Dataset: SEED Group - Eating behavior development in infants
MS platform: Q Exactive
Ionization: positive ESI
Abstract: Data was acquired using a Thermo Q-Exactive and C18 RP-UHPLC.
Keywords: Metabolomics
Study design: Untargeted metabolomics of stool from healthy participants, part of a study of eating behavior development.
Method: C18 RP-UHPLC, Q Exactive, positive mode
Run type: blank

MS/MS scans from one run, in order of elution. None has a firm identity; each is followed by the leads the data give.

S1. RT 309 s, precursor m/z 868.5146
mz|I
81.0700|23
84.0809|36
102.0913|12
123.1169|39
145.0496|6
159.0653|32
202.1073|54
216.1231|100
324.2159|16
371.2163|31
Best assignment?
Low-mass fragments fit 159.0653 C7H11O4+, 123.1169 C9H15+, 102.0913 C5H12NO+, 84.0809 C5H10N+, 81.0700 C6H9+. No formula scored well. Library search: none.

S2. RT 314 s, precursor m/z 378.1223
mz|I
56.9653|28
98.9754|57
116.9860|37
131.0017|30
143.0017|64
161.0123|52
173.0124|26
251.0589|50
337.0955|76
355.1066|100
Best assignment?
Likely metal adduct ion.

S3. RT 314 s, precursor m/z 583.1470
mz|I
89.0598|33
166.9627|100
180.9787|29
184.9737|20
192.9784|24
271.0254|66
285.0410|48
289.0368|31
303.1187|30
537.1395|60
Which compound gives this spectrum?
Low-mass fragments fit 89.0598 C4H9O2+. No formula scored well. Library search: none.

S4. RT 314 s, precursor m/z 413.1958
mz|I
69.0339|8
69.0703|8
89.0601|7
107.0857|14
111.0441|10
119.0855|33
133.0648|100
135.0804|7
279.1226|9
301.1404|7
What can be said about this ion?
Peaks explained: 133.0648 C9H9O+, 119.0855 C9H11+, 107.0857 C8H11+. Ion formula probably C24H29O6+.

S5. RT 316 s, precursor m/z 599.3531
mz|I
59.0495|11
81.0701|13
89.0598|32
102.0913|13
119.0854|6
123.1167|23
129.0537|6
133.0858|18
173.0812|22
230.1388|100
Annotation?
Ranked ion formulas (unconfirmed): C30H51N2O10+ 0.57. Under C30H51N2O10+: fragments: 230.1388 C11H20NO4+, 89.0598 C4H9O2+. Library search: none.

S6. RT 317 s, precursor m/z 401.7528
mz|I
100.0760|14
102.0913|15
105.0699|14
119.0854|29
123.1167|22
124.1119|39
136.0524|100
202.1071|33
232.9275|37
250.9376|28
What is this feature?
Low-mass fragments fit 124.1119 C8H14N+, 123.1167 C9H15+, 119.0854 C9H11+, 105.0699 C8H9+, 102.0913 C5H12NO+. No formula scored well. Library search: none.

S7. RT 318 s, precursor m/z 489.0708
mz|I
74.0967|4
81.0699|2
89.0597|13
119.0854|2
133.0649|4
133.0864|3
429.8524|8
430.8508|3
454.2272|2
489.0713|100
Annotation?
Low-mass fragments fit 133.0864 C6H13O3+, 119.0854 C9H11+, 89.0597 C4H9O2+, 81.0699 C6H9+, 74.0967 C4H12N+. No formula scored well. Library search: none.

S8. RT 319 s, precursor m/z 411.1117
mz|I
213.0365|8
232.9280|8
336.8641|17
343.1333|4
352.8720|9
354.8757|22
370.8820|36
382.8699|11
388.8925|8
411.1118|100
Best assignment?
No formula scored well. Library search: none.

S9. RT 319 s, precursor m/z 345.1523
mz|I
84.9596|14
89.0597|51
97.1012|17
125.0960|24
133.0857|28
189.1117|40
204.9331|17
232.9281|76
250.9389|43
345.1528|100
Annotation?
Low-mass fragments fit 133.0857 C6H13O3+, 125.0960 C8H13O+, 97.1012 C7H13+, 89.0597 C4H9O2+. No formula scored well. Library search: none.

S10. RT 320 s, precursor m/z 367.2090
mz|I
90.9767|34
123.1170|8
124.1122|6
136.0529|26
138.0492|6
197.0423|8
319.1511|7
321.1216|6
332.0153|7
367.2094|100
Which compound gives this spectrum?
Ion formula C18H32NaO6+; adduct and structure open. A better scan would help confirm this.

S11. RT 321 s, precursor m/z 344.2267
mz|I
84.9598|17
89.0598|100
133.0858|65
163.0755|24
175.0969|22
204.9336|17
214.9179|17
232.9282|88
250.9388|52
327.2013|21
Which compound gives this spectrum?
Precursor loses NH3 to 327.2013. [M+NH4]+ of C14H30O8, probably heptaethylene glycol, OCCOCCOCCOCCOCCOCCOCCO. A better scan would help confirm this.
Structure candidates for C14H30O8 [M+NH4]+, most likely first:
heptaethylene glycol, OCCOCCOCCOCCOCCOCCOCCO, p=0.77
something else, p=0.23

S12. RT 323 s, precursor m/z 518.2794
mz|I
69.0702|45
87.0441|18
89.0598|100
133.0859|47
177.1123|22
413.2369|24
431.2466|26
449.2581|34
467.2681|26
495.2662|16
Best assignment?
Assigned ions: 449.2581 C22H41O7S+, 133.0859 C6H13O3+, 89.0598 C4H9O2+, 69.0702 C5H9+. Ion formula probably C25H44NO8S+.

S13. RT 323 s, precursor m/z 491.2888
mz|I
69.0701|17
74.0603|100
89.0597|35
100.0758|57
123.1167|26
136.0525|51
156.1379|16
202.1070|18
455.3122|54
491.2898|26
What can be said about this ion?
Precursor loses HCl to 455.3122. Low-mass fragments fit 123.1167 C9H15+, 100.0758 C5H10NO+, 89.0597 C4H9O2+, 74.0603 C3H8NO+, 69.0701 C5H9+. No formula scored well. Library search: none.

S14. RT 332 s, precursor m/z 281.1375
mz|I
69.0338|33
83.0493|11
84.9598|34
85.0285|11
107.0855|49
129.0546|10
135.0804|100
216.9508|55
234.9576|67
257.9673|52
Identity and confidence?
Precursor loses C6H10O4 to 135.0804. Fragment formulas: 135.0804 C9H11O+, 129.0546 C6H9O3+, 107.0855 C8H11+, 85.0285 C4H5O2+, 83.0493 C5H7O+, 69.0338 C4H5O+. Ion formula probably C15H21O5+. Some main peaks are unassigned, so the spectrum may be mixed.

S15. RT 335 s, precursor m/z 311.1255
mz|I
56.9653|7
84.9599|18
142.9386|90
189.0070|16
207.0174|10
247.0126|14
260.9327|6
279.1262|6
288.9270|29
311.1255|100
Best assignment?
No formula scored well. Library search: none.
